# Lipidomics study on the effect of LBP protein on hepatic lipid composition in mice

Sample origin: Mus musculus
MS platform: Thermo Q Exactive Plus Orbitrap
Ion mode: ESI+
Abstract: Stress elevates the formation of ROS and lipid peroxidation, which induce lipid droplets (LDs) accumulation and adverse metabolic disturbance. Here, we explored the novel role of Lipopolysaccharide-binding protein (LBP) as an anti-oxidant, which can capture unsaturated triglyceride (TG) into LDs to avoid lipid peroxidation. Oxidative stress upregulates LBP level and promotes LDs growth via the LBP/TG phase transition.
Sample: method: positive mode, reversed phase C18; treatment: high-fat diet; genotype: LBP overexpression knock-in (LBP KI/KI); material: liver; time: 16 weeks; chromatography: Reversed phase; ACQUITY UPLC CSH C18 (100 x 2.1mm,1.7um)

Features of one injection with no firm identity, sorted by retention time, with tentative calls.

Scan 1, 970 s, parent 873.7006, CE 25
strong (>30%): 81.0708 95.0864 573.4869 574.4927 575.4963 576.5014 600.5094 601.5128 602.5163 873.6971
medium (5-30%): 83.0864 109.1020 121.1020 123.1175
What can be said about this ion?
The ion is C55H94NaO6+. A better scan would help confirm this. The spectrum may be mixed.

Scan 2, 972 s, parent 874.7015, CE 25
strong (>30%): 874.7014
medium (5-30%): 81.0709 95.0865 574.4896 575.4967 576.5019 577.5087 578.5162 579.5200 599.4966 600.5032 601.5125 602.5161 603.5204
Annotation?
The ion is C55H94NaO6+. The selected precursor is its M+1 isotope peak. The spectrum may be mixed.

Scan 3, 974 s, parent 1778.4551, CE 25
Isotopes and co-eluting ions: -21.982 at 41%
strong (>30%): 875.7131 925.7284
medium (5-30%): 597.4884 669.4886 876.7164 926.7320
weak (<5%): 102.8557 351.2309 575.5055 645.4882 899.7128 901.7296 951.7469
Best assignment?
Tentative composition C116H193O12+. Another ion of the same compound would help confirm this. Much of the strong signal is not assigned to this ion.

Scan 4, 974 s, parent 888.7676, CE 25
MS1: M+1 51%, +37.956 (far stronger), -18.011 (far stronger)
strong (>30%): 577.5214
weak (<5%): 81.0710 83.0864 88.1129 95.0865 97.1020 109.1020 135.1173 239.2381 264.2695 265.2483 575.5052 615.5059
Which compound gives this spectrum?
The ion is C55H102NO7+.

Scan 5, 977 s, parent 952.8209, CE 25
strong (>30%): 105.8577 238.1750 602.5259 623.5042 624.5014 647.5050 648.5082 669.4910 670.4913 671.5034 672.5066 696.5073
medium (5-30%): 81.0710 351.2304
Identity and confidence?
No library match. No confident formula. By mass alone: 81.0710 C6H9+. The spectrum may be mixed.

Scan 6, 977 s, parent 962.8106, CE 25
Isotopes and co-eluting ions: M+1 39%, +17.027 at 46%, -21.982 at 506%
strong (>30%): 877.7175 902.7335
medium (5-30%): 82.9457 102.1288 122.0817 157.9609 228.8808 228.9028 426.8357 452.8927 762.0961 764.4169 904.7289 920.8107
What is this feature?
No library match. No confident formula. By mass alone: 122.0817 C4H12NO3+, 102.1288 C6H16N+.

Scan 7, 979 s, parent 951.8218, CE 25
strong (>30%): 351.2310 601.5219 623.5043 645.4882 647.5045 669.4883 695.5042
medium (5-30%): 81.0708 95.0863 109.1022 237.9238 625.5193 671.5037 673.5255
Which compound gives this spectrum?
Tentative composition C61H108NO6+. The selected precursor is its M+1 isotope peak. The spectrum may be mixed.

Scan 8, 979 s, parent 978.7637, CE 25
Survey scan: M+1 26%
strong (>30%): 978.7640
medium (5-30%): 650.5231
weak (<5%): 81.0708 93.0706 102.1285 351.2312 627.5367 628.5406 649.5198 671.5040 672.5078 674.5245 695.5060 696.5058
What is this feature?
Tentative composition C63H102NaO6+. The selected precursor is its M+1 isotope peak.

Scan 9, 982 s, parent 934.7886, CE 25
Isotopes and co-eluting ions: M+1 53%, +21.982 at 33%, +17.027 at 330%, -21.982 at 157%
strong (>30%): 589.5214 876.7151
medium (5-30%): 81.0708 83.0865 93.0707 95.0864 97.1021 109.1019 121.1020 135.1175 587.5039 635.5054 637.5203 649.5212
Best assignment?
The ion is C60H104NO6+.

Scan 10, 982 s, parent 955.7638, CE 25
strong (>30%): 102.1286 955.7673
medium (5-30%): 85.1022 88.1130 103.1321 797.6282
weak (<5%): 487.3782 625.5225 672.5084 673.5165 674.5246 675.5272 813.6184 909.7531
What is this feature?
Tentative composition C61H102NaO6+. The selected precursor is its M+2 isotope peak. The spectrum may be mixed.

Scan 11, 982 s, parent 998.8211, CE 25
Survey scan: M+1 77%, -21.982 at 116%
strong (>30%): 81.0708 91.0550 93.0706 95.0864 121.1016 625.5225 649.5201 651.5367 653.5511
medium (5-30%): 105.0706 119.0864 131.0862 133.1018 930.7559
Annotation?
The ion is C65H108NO6+.
Peak formulas, by exact mass: 81.0708 C6H9+ | 91.0550 C7H7+ | 93.0706 C7H9+ | 95.0864 C7H11+ | 105.0706 C8H9+ | 119.0864 C9H11+ | 121.1016 C9H13+ | 131.0862 C10H11+ | 133.1018 C10H13+ | 625.5225 C41H69O4+ | 930.7559 C64H98O4+•

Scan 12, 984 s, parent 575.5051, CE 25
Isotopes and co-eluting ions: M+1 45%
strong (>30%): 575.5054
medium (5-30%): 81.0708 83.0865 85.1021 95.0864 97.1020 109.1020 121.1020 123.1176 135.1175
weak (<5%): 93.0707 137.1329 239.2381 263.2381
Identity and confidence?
Likely formula C37H68O5 ([M+H-H2O]+, ion C37H67O4+). Class: Glycerolipids.
Peak formulas, by exact mass: 81.0708 C6H9+ | 83.0865 C6H11+ | 85.1021 C6H13+ | 93.0707 C7H9+ | 95.0864 C7H11+ | 97.1020 C7H13+ | 109.1020 C8H13+ | 121.1020 C9H13+ | 123.1176 C9H15+ | 135.1175 C10H15+ | 137.1329 C10H17+ | 239.2381 C16H31O+ | 263.2381 C18H31O+ | 575.5054 C37H67O4+ precursor

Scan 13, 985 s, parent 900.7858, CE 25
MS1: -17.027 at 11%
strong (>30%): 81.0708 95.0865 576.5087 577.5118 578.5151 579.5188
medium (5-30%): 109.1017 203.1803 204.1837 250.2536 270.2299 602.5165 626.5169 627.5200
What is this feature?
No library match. No confident formula. By mass alone: 109.1017 C8H13+, 95.0865 C7H11+, 81.0708 C6H9+.

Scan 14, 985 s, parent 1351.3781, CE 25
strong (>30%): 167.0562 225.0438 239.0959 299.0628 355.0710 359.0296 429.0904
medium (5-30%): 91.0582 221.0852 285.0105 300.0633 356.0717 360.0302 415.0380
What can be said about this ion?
Reads as siloxane background ion.

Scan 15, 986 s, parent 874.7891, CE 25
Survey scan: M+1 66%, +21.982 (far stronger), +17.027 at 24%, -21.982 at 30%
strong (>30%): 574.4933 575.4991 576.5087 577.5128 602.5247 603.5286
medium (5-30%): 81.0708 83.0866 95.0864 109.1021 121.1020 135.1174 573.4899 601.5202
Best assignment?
The ion is C55H104NO6+.
